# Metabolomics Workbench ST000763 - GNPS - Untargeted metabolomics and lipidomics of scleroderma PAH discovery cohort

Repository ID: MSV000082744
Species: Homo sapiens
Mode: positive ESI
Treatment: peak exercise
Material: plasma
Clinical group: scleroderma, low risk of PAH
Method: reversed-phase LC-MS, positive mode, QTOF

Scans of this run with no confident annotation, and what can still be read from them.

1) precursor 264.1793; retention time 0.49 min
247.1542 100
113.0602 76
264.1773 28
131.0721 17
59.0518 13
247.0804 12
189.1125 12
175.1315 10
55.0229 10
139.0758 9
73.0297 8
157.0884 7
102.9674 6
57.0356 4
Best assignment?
Tentative composition C12H26NO5+.
Assigned peaks: m/z 113.0602 C6H9O2+; m/z 131.0721 C9H9N+•; m/z 139.0758 C8H11O2+; m/z 189.1125 C9H17O4+ loss of C3H9NO; m/z 247.1542 C12H23O5+ loss of NH3

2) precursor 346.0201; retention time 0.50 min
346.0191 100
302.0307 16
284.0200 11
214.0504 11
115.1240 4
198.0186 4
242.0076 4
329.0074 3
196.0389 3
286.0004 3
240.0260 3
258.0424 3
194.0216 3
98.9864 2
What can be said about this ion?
Mass differences fit CO2 to 302.0307, C2H4O2 to 286.0004. No confident formula. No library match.

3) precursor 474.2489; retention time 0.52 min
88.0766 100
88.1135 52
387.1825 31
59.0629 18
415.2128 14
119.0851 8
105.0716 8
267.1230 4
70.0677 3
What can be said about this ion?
By mass alone: 119.0851 C9H11+, 88.0766 C4H10NO+. No confident formula. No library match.
